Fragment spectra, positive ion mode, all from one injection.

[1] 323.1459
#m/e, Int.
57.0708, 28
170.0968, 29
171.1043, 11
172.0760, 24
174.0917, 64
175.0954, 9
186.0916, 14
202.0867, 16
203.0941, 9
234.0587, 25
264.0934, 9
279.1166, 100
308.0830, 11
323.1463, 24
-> Small ions: 57.0708 C4H9+. Retention 23.0 min.

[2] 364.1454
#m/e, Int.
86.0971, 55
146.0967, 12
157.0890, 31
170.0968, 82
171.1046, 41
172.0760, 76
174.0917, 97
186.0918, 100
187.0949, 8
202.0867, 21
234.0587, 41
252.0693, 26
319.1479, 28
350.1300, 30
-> Reads as calcium adduct ion (CaC12H28N4O4S+). Retention 23.0 min.

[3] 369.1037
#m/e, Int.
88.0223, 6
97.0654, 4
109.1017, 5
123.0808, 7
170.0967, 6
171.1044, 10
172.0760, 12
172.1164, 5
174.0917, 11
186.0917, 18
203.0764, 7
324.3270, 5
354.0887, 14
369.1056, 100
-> Small ions: 109.1017 C8H13+, 97.0654 C6H9O+. Retention 23.0 min.

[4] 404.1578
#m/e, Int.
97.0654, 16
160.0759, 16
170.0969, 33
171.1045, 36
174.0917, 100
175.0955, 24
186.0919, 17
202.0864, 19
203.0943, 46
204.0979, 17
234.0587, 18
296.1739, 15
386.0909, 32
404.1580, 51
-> Small ions: 97.0654 C6H9O+. Retention 23.0 min.

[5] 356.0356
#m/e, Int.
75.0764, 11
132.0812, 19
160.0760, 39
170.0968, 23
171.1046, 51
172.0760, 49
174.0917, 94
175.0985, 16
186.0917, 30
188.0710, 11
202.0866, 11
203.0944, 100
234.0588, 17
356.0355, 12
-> Small ions: 132.0812 C9H10N+. Retention 23.0 min.

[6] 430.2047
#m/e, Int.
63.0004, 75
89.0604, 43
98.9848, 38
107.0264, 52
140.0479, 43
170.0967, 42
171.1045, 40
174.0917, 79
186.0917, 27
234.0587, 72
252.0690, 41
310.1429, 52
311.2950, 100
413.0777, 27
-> Small ions: 89.0604 C4H9O2+. Retention 23.1 min.

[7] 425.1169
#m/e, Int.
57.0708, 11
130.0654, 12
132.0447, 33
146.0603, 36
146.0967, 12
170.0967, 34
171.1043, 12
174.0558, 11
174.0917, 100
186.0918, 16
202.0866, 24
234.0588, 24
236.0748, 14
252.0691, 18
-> Candidate ion formulas, none certain: C22H21N2O5S+ 0.45. Small ions: 146.0967 C10H12N+, 130.0654 C9H8N+, 57.0708 C4H9+. Retention 23.0 min.

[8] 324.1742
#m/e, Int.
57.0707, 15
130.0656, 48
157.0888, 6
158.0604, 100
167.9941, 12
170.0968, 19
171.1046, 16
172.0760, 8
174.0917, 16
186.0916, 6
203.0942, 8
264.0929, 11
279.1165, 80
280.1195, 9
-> Candidate ion formulas, none certain: C16H26N3O2S+ 0.35. Mass differences fit C2H7N to 279.1165. Small ions: 130.0656 C9H8N+, 57.0707 C4H9+. Retention 23.0 min.

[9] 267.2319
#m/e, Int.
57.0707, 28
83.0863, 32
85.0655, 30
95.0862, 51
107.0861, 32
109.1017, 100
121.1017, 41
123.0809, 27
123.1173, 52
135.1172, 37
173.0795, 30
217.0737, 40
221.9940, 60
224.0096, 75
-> Ion formula probably C17H31O2+. Retention 23.0 min.
Fragment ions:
  m/z 57.0707 C4H9+
  m/z 83.0863 C6H11+
  m/z 85.0655 C5H9O+
  m/z 95.0862 C7H11+
  m/z 107.0861 C8H11+
  m/z 109.1017 C8H13+
  m/z 121.1017 C9H13+
  m/z 123.0809 C8H11O+
  m/z 123.1173 C9H15+
  m/z 135.1172 C10H15+

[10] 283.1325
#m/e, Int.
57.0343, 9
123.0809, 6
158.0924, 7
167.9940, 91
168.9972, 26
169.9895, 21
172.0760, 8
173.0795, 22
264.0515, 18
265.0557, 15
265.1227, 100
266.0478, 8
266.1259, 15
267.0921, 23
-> Mass differences fit H2O to 265.1227. Small ions: 123.0809 C8H11O+, 57.0343 C3H5O+. Retention 23.1 min.

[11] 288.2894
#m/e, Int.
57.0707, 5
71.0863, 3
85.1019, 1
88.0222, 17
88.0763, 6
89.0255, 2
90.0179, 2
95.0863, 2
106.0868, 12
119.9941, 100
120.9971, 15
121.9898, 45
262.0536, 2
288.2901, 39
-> Small ions: 106.0868 C4H12NO2+, 88.0763 C4H10NO+, 57.0707 C4H9+. Retention 23.0 min.

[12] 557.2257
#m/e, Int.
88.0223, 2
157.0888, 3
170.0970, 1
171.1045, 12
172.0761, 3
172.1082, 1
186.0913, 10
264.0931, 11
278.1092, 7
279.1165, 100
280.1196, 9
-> Ion formula probably C28H37N4O4S2+. Retention 23.0 min.
Fragment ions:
  m/z 264.0931 C13H16N2O2S+•
  m/z 279.1165 C14H19N2O2S+

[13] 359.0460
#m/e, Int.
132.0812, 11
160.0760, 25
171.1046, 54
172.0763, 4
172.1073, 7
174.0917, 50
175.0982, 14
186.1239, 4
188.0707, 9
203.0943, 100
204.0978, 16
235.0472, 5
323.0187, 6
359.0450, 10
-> Candidate ion formulas, none certain: C17H13Cl2N4O+ 0.14. Small ions: 132.0812 C9H10N+. Retention 23.1 min.

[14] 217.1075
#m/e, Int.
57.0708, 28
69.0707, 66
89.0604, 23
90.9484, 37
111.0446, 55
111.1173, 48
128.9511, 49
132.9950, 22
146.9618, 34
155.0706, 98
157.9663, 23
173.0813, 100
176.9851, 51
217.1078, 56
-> C10H17O5+; most likely C10H16O5 as [M+H]+. No structure assigned. Retention 23.0 min.
Candidates, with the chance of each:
  0.30 Lactone G (AA-DEG), O=C1CCCCC(=O)OCCOCCO1 as [M+H]+
  0.10 bis(2-hydroxyethyl) hexanedioate, O=C(CCCCC(=O)OCCO)OCCO as [M+H-H2O]+
  0.03 6-[2-(2-hydroxyethoxy)ethoxy]-6-oxohexanoic acid, O=C(O)CCCCC(=O)OCCOCCO as [M+H-H2O]+
  0.57 none of these
Fragment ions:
  m/z 57.0708 C4H9+
  m/z 69.0707 C5H9+
  m/z 89.0604 C4H9O2+
  m/z 111.0446 C6H7O2+
  m/z 111.1173 C8H15+
  m/z 155.0706 C8H11O3+ loss of C2H6O2
  m/z 173.0813 C8H13O4+ loss of C2H4O
  m/z 217.1078 C10H17O5+ precursor

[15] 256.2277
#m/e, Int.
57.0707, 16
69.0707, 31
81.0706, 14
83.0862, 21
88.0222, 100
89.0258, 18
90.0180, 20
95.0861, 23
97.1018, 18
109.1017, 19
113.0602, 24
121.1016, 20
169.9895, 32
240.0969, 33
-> C15H30NO2+; most likely C15H26O2 as [M+NH4]+. No structure assigned. Retention 23.1 min.
Fragment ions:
  m/z 57.0707 C4H9+
  m/z 69.0707 C5H9+
  m/z 81.0706 C6H9+
  m/z 83.0862 C6H11+
  m/z 95.0861 C7H11+
  m/z 97.1018 C7H13+
  m/z 109.1017 C8H13+
  m/z 113.0602 C6H9O2+
  m/z 121.1016 C9H13+

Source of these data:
Source given for the study: environmental samples
This injection: material: fracking fluid; method: amino acid targeted analysis
Data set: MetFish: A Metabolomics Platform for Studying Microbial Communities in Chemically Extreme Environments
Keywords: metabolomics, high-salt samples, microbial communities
